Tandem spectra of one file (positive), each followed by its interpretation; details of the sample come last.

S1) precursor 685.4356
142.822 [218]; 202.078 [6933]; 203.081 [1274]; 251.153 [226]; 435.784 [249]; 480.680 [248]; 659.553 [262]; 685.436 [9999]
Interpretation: [M+Na]+ of C42H63O4P, probably Tris(2,4-di-tert-butylphenyl)phosphate, CC(C)(C)c1ccc(OP(=O)(Oc2ccc(C(C)(C)C)cc2C(C)(C)C)Oc2ccc(C(C)(C)C)cc2C(C)(C)C)c(C(C)(C)C)c1. Another ion of the same compound would help confirm this. Estimated probability 0.74. tR 13.1 min.

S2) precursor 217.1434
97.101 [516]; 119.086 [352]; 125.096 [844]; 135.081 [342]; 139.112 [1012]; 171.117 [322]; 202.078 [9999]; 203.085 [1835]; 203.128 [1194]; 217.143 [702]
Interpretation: The ion is C11H21O4+. Much of the strong signal is not assigned to this ion. tR 15.4 min.

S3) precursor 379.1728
95.086 [575] [C7H11+]; 123.042 [687] [C5H8NaO2+]; 123.080 [423] [C8H11O+]; 193.084 [606] [C9H14NaO3+ loss of C9H14O4]; 202.078 [9999]; 203.081 [1854]; 291.156 [516] [C15H24NaO4+ loss of C3H4O3]; 319.153 [467]; 321.131 [505] [C15H22NaO6+ loss of C3H6O]; 379.173 [4433] [C18H28NaO7+ (precursor)]
Interpretation: Best ion formula, uncertain: C18H28NaO7+. Another ion of the same compound would help confirm this. Estimated probability 0.73. tR 12.6 min.

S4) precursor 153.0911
93.070 [3396] [C7H9+ loss of C2H4O2]; 95.049 [1363] [C6H7O+ loss of C3H6O]; 107.086 [2700] [C8H11+ loss of CH2O2]; 111.080 [3613] [C7H11O+ loss of C2H2O]; 111.968 [4523]; 125.060 [1365] [C7H9O2+ loss of C2H4]; 129.979 [3000]; 130.017 [1736]; 135.080 [2834] [C9H11O+ loss of H2O]; 153.091 [9999] [C9H13O2+ (precursor)]
Interpretation: The ion is C9H13O2+. Estimated probability 0.94. tR 16.0 min.

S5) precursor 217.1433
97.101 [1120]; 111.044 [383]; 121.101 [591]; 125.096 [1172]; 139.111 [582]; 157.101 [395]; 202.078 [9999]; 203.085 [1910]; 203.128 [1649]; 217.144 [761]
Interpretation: The ion is C11H21O4+. Much of the strong signal is not assigned to this ion. tR 14.8 min.

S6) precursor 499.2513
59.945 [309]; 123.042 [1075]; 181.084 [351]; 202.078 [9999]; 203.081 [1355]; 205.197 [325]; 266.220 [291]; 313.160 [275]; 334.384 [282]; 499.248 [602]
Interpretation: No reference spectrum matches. No formula scored well. tR 13.3 min.

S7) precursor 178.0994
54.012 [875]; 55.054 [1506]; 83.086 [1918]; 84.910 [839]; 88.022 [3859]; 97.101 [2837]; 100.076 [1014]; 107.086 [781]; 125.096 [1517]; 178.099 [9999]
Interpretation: Best ion formula, uncertain: C8H17ClNO+. This spectrum alone may not be enough to confirm it. tR 16.8 min.

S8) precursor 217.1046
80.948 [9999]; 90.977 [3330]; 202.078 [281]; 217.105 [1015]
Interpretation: Reads as inorganic or metal-containing ion. Estimated probability 0.80. tR 14.2 min.

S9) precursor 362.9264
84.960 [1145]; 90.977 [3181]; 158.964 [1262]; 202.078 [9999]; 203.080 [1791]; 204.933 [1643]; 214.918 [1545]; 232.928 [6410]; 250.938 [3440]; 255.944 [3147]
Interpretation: Reads as inorganic or metal-containing ion. Estimated probability 0.65. tR 14.2 min.

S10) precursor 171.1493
46.065 [1271] [C2H8N+ loss of C7H11NO]; 69.070 [253] [C5H9+ loss of C4H10N2O]; 72.044 [1118] [C3H6NO+ loss of C6H13N]; 83.085 [368] [C6H11+ from *C1CCCCC1]; 89.071 [3469] [C3H9N2O+ loss of C6H10]; 111.080 [827] [C7H11O+ loss of C2H8N2]; 113.060 [306]; 152.162 [268]; 171.149 [9999] [C9H19N2O+ (precursor)]
Interpretation: [M+H]+ of C9H18N2O, probably 3-Cyclohexyl-1,1-dimethylurea, CN(C)C(=O)NC1CCCCC1. Likely class: Organic carbonic acids and derivatives. Estimated probability 0.87. tR 13.3 min.
Structure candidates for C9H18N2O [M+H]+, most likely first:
3-Cyclohexyl-1,1-dimethylurea, CN(C)C(=O)NC1CCCCC1, p=87%
something else, p=13%

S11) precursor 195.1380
89.060 [9999]; 121.101 [4168] [C9H13+ loss of C3H6O2]; 135.081 [3130] [C9H11O+ loss of C3H8O]; 135.117 [3175] [C10H15+ loss of C2H4O2]; 138.066 [8514]; 149.096 [3443] [C10H13O+ loss of C2H6O]; 153.091 [2686] [C9H13O2+ loss of C3H6]; 177.091 [3804]; 177.128 [3986] [C12H17O+ loss of H2O]; 195.138 [8693] [C12H19O2+ (precursor)]
Interpretation: C12H19O2+; most likely C12H18O2 as [M+H]+. No structure assigned. Estimated probability 0.84. tR 16.5 min.

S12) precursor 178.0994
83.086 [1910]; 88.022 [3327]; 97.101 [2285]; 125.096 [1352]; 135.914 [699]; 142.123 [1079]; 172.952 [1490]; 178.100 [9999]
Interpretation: Best ion formula, uncertain: C8H17ClNO+. This spectrum alone may not be enough to confirm it. tR 15.8 min.

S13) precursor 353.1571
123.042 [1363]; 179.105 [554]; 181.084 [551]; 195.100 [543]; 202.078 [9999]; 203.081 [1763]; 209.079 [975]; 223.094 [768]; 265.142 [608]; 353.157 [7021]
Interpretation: Best ion formula, uncertain: C16H26NaO7+. This spectrum alone may not be enough to confirm it. tR 13.3 min.

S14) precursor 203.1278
83.085 [3913] [C6H11+ loss of C4H8O4]; 97.101 [8776] [C7H13+ loss of C3H6O4]; 111.080 [5798] [C7H11O+ loss of C3H8O3]; 125.096 [7873] [C8H13O+ loss of C2H6O3]; 152.193 [4326]; 161.096 [4346]; 185.096 [4017]; 185.132 [7392]; 189.113 [4682] [C9H17O4+ loss of CH2]; 203.128 [9999] [C10H19O4+ (precursor)]
Interpretation: Best ion formula, uncertain: C10H19O4+. Estimated probability 0.71. tR 15.0 min.

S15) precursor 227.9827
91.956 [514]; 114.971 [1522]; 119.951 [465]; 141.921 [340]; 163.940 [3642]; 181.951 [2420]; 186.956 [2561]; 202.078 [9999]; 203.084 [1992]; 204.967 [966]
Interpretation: Reads as inorganic or metal-containing ion. Estimated probability 0.80. tR 15.4 min.

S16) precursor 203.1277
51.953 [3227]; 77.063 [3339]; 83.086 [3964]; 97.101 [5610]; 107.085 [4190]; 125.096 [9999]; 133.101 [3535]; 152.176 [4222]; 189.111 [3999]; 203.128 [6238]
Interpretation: Best ion formula, uncertain: C10H19O4+. Possibly formed in the source. tR 15.7 min.

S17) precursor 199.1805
47.913 [385]; 49.958 [388]; 74.096 [9247] [C4H12N+ loss of C7H11NO]; 83.085 [436] [C6H11+ loss of C5H12N2O]; 100.072 [539]; 100.076 [3676] [C5H10NO+ loss of C6H13N]; 106.877 [372]; 123.081 [531]; 160.975 [412]; 199.180 [9999] [C11H23N2O+ (precursor)]
Interpretation: C11H23N2O+; most likely C11H22N2O as [M+H]+. No structure assigned. Likely class: Organic carbonic acids and derivatives. Estimated probability 0.89. tR 12.5 min.
Structure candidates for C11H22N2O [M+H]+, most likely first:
3-cyclohexyl-1,1-diethylurea, CCN(CC)C(=O)NC1CCCCC1, p=20%
something else, p=80%

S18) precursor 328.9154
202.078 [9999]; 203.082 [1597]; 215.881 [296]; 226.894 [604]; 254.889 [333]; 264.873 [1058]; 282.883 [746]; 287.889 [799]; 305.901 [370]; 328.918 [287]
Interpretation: Reads as inorganic or metal-containing ion. This scan alone may not settle the call. Estimated probability 0.78. tR 14.3 min.

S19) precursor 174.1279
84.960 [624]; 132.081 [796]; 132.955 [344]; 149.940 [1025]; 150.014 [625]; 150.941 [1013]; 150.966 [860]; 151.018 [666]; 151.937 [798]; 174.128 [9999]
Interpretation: Best ion formula, uncertain: C12H16N+. This spectrum alone may not be enough to confirm it. tR 14.2 min.

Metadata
Listed for the study as a whole: Synechococcus, environmental samples
Acquired on: Orbitrap Exploris 480
Sample metadata: material: marine DOM extract only; method: Pos mode, MS2, Orbitrap Exploris 480, C18
Data set: DOM Interlab Ring Trial LCMS - Lab 26
Keywords: LCMS, DOM, Algal, Interlab
